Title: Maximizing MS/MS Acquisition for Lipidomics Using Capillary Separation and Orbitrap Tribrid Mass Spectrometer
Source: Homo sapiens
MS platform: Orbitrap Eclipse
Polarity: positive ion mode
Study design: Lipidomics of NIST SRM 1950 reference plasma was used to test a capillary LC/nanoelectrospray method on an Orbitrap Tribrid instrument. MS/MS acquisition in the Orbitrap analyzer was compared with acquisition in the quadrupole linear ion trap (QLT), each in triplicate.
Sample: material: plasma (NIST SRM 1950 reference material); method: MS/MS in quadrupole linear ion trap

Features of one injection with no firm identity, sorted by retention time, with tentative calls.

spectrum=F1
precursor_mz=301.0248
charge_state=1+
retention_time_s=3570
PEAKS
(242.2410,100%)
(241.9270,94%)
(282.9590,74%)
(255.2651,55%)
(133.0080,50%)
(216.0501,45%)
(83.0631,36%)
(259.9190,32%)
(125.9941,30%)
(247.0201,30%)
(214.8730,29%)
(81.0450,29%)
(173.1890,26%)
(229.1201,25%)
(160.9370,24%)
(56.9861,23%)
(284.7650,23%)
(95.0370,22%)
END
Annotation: Unknown.

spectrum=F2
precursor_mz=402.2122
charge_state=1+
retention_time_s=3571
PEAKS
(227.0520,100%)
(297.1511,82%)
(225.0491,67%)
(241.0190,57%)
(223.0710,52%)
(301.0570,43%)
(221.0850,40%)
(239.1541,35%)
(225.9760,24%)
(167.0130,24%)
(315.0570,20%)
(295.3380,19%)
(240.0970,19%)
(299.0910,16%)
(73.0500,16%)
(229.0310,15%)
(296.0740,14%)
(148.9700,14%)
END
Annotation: Reads as siloxane background ion. This scan alone may not settle the call. Confidence 0.93.

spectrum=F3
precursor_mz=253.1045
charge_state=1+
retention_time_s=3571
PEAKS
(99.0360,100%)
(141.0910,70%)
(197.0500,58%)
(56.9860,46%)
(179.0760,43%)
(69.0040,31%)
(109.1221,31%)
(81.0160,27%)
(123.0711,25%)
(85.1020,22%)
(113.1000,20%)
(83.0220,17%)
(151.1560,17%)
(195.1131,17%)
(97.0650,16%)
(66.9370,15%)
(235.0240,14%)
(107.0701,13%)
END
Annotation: Unknown.

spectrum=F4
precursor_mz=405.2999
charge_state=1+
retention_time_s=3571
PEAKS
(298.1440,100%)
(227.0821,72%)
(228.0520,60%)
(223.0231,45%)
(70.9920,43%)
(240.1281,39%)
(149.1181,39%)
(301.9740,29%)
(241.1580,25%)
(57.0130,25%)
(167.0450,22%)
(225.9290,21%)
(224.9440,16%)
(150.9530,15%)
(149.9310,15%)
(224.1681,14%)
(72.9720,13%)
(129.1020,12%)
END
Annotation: Unassigned.

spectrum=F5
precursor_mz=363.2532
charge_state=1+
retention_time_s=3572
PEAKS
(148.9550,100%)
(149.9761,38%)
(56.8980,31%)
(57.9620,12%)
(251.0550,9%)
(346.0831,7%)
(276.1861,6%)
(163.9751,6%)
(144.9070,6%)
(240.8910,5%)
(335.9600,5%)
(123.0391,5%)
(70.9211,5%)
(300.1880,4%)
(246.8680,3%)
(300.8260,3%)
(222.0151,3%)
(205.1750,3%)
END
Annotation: Best ion formula, uncertain: C22H35O4+. This scan alone may not settle the call. Some main peaks are unassigned, so the spectrum may be mixed.

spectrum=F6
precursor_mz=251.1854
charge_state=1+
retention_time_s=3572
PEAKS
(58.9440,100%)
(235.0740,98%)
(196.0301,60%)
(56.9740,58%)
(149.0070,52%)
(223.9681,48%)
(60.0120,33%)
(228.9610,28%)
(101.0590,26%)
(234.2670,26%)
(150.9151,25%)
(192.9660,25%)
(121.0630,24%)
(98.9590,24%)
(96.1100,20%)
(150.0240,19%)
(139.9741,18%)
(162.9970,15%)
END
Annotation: Unassigned.

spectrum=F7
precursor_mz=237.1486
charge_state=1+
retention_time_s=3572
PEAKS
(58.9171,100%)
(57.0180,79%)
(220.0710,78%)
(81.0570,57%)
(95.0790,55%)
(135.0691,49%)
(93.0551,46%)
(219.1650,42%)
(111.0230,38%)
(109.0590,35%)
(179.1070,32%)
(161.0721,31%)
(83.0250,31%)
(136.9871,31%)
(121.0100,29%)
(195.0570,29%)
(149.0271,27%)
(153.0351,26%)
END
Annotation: Main product ions: 179.1070 C11H15O2+, 93.0551 C3H9O3+. Best ion formula, uncertain: C14H21O3+. Some main peaks are unassigned, so the spectrum may be mixed.

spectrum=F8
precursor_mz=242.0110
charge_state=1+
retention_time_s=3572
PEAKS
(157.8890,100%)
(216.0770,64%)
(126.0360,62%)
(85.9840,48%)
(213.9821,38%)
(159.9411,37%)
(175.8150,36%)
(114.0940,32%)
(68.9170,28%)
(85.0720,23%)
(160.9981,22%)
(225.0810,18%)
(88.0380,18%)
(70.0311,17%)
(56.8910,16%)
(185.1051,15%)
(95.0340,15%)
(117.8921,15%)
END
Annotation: Not annotated.

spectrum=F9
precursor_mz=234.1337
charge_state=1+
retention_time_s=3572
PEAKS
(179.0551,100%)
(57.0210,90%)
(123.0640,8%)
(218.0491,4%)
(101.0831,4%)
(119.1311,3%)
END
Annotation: Best ion formula, uncertain: C10H20NO5+. Some main peaks are unassigned, so the spectrum may be mixed.

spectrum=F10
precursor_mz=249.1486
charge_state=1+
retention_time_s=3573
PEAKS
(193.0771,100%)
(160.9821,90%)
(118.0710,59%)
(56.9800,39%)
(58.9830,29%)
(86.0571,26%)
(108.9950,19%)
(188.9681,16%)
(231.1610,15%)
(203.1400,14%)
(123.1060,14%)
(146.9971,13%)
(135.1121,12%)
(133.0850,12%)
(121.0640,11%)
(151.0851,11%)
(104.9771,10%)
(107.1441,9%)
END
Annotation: Best ion formula, uncertain: C15H21O3+. Some main peaks are unassigned, so the spectrum may be mixed.

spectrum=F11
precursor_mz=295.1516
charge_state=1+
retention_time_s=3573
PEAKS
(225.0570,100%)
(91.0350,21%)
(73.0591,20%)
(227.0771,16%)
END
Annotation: Best ion formula, uncertain: C14H24NaO5+. This ion alone may not settle the call. Some main peaks are unassigned, so the spectrum may be mixed.

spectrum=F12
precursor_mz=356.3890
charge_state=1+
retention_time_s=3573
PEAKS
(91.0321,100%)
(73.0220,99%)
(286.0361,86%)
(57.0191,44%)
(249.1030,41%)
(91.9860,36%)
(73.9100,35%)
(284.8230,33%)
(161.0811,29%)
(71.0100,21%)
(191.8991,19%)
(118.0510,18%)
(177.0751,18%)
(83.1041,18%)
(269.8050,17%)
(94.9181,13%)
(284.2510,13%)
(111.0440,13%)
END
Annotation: No confident match or formula.

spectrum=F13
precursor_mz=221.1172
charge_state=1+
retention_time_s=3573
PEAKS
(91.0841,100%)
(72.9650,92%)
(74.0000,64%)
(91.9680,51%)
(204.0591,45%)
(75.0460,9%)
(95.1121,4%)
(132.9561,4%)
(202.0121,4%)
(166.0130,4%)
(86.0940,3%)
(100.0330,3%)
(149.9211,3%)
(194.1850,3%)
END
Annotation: Best ion formula, uncertain: C13H17O3+. Some main peaks are unassigned, so the spectrum may be mixed.

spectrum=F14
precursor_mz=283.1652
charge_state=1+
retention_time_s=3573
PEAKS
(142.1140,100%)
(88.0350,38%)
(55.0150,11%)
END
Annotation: Best ion formula, uncertain: C14H23N2O4+. This scan alone may not settle the call. Some main peaks are unassigned, so the spectrum may be mixed.

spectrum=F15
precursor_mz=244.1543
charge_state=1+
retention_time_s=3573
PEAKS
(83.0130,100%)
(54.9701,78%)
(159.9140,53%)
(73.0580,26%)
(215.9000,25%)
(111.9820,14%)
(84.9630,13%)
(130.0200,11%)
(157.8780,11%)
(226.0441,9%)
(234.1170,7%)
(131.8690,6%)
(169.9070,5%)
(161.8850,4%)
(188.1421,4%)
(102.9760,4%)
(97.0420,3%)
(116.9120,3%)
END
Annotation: Best ion formula, uncertain: C12H22NO4+. Some main peaks are unassigned, so the spectrum may be mixed.

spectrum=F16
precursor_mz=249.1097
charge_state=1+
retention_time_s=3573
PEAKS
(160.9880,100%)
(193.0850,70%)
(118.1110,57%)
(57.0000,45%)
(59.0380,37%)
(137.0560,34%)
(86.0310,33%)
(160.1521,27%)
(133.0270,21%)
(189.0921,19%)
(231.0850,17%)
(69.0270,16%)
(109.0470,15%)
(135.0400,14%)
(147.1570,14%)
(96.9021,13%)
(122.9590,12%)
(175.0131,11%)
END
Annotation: Best ion formula, uncertain: C12H18NaO4+. This ion alone may not settle the call. Some main peaks are unassigned, so the spectrum may be mixed.

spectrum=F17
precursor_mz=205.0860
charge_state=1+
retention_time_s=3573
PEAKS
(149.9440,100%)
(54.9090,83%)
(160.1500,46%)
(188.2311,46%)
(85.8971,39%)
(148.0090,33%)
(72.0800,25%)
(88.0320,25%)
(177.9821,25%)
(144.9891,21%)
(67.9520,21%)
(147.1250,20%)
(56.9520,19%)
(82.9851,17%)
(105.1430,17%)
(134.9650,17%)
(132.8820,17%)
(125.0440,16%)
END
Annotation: Best ion formula, uncertain: C12H13O3+. This scan alone may not settle the call. Some main peaks are unassigned, so the spectrum may be mixed.

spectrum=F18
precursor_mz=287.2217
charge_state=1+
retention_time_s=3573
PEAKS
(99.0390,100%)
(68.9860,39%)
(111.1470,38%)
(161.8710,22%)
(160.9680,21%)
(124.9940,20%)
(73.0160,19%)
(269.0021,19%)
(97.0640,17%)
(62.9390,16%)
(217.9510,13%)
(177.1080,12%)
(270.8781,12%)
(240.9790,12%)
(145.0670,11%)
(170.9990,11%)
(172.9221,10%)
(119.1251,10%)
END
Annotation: Best ion formula, uncertain: C16H31O4+. Some main peaks are unassigned, so the spectrum may be mixed.

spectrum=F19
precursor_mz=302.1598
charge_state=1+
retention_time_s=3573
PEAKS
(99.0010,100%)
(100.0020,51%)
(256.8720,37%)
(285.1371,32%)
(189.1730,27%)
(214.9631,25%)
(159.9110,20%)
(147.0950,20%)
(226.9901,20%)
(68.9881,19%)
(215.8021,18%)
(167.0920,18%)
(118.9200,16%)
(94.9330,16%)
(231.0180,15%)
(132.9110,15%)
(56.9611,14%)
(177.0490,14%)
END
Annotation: The ion is C14H24NO6+. This scan alone may not settle the call. Some main peaks are unassigned, so the spectrum may be mixed.

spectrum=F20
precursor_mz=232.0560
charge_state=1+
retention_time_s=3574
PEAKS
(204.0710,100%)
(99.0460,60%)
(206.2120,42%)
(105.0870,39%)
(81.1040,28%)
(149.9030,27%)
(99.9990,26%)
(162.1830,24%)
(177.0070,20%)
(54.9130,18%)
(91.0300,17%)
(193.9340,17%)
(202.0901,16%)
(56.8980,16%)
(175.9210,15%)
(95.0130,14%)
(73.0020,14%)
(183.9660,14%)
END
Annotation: Unassigned.

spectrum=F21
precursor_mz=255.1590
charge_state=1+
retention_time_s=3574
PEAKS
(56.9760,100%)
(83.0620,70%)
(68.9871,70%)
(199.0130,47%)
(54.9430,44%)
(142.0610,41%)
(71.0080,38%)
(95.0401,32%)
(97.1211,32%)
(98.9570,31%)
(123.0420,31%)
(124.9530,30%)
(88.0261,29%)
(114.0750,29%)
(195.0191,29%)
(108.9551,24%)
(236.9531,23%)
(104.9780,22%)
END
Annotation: No confident match or formula.

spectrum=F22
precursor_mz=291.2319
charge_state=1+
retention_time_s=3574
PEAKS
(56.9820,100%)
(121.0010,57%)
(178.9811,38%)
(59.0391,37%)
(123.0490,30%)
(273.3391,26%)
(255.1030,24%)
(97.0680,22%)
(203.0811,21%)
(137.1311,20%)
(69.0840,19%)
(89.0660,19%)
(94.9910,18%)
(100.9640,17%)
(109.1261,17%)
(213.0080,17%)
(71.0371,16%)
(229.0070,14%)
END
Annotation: Best ion formula, uncertain: C19H31O2+. Some main peaks are unassigned, so the spectrum may be mixed.

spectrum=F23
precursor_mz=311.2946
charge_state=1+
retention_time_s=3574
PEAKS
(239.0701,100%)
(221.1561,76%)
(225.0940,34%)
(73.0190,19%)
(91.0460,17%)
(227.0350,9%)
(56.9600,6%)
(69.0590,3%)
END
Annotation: Best ion formula, uncertain: C20H39O2+. Some main peaks are unassigned, so the spectrum may be mixed.

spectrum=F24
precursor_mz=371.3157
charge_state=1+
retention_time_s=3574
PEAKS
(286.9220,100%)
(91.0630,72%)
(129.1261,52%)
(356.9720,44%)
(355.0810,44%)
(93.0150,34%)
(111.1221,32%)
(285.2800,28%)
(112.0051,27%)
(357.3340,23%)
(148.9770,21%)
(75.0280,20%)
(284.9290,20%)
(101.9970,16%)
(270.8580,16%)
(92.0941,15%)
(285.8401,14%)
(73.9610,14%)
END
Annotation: No confident match or formula.

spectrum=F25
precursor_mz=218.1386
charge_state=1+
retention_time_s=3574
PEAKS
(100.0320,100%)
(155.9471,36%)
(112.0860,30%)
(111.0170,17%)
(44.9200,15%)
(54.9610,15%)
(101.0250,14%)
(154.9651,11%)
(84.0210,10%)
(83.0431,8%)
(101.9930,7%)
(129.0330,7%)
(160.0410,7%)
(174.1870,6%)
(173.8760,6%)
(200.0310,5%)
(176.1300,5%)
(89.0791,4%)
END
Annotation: Best ion formula, uncertain: C10H20NO4+.
